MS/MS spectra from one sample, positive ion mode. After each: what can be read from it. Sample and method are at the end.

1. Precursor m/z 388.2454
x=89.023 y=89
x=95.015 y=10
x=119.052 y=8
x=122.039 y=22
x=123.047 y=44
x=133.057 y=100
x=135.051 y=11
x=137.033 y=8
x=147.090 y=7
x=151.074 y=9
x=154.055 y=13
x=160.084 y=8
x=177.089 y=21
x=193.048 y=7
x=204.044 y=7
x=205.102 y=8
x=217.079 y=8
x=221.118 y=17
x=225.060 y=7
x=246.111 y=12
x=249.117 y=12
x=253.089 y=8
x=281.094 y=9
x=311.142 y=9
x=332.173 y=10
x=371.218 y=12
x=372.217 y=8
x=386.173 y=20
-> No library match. No confident formula. Losses from the precursor: NH3 to 371.218. Small ions: 89.023 C3H5O3+. Elutes at 139 s.

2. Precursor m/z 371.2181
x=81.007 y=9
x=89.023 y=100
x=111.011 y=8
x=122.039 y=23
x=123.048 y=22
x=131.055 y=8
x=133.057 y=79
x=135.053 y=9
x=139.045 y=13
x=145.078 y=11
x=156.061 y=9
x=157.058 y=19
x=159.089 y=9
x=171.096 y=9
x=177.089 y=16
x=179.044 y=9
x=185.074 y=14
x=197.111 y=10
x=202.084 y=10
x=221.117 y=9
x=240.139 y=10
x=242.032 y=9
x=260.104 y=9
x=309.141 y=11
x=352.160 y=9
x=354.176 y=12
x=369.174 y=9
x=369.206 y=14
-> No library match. No confident formula. Small ions: 89.023 C3H5O3+. Elutes at 140 s.

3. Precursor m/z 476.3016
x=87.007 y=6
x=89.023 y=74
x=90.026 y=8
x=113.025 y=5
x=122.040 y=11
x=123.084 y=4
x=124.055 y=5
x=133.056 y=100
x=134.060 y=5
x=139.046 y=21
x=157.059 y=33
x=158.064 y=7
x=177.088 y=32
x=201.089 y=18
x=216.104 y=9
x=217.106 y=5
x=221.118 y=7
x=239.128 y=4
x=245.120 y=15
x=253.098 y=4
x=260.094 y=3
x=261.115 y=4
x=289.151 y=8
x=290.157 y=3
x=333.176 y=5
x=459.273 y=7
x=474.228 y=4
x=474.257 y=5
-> Best ion formula, uncertain: C27H42NO6+. A better scan would help confirm this. Elutes at 143 s.

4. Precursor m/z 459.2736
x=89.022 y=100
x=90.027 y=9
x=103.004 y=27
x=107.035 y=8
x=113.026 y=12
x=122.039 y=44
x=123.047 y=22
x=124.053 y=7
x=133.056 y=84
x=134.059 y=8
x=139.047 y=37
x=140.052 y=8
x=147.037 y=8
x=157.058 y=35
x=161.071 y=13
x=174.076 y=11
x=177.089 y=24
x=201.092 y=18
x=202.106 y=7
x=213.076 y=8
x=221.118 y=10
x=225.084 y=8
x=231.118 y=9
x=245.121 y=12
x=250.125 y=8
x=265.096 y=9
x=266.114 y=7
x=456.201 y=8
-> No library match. No confident formula. Small ions: 107.035 C4H3N4+. Elutes at 144 s.

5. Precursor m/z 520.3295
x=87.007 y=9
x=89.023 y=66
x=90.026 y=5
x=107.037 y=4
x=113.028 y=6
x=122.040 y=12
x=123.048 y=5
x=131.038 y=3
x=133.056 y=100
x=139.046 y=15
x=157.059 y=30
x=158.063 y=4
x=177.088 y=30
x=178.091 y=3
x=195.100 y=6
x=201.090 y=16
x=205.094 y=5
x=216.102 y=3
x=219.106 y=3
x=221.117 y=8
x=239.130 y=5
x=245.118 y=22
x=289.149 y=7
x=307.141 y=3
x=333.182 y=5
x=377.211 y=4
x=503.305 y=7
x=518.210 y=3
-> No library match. No confident formula. Small ions: 89.023 C3H5O3+, 87.007 C3H3O3+. Elutes at 145 s.

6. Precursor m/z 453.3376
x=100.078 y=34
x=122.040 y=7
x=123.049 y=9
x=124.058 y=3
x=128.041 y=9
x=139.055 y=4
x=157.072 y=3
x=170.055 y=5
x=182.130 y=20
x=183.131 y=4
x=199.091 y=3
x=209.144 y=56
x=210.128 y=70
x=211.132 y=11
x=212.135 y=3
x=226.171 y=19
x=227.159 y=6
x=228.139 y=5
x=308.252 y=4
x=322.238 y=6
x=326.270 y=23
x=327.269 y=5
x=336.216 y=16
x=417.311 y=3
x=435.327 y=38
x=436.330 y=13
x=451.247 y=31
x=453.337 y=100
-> Best ion formula, uncertain: C30H45O3+. A better scan would help confirm this. Much of the strong signal is not assigned to this ion. Elutes at 146 s.

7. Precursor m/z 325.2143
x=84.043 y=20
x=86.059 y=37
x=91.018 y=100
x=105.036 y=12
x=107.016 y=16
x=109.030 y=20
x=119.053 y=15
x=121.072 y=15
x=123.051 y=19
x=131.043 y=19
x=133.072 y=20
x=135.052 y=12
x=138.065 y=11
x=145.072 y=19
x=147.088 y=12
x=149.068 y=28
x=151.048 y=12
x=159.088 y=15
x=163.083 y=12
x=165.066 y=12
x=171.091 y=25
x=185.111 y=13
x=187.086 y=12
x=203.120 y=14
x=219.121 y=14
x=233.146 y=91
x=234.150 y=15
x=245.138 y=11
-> Best ion formula, uncertain: C20H30NaO2+. Much of the strong signal is not assigned to this ion. Elutes at 160 s.

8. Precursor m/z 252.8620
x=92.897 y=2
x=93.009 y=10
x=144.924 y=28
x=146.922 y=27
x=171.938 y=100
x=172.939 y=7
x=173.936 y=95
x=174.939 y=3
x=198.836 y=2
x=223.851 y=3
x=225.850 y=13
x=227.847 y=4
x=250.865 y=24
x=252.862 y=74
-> Likely inorganic or metal-containing ion. Confidence 0.80. Elutes at 164 s.

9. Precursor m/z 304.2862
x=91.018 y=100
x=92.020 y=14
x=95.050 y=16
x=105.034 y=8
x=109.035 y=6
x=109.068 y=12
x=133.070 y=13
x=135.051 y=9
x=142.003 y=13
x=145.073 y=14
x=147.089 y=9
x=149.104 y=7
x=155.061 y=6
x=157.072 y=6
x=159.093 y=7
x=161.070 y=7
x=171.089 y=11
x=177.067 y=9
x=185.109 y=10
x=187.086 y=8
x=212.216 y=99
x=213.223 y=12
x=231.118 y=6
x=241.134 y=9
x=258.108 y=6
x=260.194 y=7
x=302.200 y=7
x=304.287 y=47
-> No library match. No confident formula. Losses from the precursor: C3H9NO2 to 213.223. Elutes at 191 s.

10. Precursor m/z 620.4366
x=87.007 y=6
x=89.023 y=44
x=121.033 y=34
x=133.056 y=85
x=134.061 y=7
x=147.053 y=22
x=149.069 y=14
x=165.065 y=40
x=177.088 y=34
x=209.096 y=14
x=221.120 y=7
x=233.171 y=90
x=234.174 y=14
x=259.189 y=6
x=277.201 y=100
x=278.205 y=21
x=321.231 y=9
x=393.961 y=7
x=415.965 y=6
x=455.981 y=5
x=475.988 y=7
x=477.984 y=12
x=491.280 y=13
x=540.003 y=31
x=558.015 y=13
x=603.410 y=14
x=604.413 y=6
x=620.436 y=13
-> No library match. No confident formula. Losses from the precursor: NH3 to 603.410. Small ions: 89.023 C3H5O3+. Elutes at 209 s.

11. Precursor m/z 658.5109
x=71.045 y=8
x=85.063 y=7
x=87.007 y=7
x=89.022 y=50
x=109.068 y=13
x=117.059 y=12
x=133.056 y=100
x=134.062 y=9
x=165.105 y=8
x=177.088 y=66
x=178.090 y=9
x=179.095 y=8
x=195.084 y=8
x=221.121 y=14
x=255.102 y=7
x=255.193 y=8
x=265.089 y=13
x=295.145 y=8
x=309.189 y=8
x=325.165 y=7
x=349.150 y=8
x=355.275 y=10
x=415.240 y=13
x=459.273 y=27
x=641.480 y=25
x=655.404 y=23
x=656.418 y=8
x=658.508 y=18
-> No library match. No confident formula. Small ions: 87.007 C3H3O3+. Elutes at 227 s.

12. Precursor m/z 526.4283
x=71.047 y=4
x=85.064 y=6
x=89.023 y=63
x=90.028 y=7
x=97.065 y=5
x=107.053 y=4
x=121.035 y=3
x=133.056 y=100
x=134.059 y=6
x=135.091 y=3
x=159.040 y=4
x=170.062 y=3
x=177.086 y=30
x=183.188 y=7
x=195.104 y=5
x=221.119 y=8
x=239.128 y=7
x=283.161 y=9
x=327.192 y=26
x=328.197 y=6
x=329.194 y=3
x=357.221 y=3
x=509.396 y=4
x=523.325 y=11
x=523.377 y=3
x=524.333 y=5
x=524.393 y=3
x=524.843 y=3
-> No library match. No confident formula. Small ions: 89.023 C3H5O3+, 85.064 C5H9O+. Elutes at 229 s.

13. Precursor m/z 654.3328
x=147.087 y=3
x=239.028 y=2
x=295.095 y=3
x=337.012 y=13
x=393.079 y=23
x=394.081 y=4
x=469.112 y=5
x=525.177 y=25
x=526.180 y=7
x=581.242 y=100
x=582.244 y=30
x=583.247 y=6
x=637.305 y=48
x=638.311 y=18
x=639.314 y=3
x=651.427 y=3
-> Best ion formula, uncertain: C33H54NO8P2+. The call may need more than this one scan. Confidence 0.68. Elutes at 233 s.
Possible structures for C33H50O8P2 [M+NH4]+ (probability): 0.34 CC(C)(C)c1ccc(OP2(=O)OCC3(CO2)COP(=O)(Oc2ccc(C(C)(C)C)cc2C(C)(C)C)OC3)c(C(C)(C)C)c1; 0.66 something else

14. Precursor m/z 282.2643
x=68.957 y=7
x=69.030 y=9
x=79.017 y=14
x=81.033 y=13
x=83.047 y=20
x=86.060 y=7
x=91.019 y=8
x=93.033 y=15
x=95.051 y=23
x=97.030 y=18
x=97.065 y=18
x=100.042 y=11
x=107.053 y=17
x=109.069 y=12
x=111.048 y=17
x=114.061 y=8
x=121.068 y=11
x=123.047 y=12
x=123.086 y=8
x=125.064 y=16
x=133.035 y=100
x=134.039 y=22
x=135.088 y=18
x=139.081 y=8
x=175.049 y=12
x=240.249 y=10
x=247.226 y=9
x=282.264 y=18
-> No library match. No confident formula. Elutes at 233 s.

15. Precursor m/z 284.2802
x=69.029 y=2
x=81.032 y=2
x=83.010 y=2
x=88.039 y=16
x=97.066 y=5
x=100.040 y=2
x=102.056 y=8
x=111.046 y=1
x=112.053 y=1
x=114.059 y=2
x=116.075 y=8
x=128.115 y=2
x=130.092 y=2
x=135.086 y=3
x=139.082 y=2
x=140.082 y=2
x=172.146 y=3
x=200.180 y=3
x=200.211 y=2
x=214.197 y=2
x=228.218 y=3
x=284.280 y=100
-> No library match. No confident formula. Losses from the precursor: C4H8 to 228.218. Elutes at 245 s.

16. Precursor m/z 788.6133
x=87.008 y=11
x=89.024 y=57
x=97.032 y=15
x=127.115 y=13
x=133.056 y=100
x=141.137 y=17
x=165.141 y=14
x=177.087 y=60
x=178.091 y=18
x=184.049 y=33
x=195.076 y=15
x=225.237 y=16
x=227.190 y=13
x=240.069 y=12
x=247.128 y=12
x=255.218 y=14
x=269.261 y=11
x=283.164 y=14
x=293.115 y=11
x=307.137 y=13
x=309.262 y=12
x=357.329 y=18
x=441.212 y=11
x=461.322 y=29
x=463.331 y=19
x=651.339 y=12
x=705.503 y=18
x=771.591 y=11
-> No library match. No confident formula. Small ions: 89.024 C3H5O3+, 87.008 C3H3O3+. Elutes at 251 s.

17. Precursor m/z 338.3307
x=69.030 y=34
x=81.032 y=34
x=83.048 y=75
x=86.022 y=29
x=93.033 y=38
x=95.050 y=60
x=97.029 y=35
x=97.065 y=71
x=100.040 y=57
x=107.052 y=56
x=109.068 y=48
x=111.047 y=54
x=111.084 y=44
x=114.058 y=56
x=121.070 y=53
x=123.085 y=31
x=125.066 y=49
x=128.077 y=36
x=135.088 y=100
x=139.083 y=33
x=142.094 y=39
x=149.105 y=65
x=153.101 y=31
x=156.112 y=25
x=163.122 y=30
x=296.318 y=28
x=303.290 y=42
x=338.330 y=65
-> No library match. No confident formula. Losses from the precursor: C2H2O to 296.318. Small ions: 97.065 C6H9O+. Elutes at 264 s.

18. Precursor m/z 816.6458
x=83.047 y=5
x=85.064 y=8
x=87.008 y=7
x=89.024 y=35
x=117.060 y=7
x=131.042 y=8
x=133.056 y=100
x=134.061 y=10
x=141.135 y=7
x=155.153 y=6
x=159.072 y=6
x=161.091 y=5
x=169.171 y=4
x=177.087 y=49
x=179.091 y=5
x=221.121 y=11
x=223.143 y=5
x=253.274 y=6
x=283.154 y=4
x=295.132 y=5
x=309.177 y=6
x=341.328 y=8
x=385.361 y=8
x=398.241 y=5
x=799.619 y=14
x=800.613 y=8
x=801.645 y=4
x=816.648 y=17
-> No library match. No confident formula. Losses from the precursor: NH3 to 799.619. Small ions: 89.024 C3H5O3+, 87.008 C3H3O3+. Elutes at 271 s.

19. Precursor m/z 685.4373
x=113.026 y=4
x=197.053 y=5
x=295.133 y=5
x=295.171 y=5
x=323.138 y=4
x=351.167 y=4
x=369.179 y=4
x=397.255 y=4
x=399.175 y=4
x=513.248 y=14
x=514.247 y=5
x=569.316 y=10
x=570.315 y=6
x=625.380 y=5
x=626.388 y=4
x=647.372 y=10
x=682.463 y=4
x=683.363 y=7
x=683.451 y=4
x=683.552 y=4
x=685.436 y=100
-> Composition C42H63NaO4P+; not identified further. This ion alone may not settle the call. Elutes at 334 s.

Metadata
Mass spectrometer: impact HD
Sample: extract: methanol; C18 solid phase extraction; run type: medium control; material: culture supernatant (exometabolome)
Project: Pseudo-nitzschia multistriata
Keywords: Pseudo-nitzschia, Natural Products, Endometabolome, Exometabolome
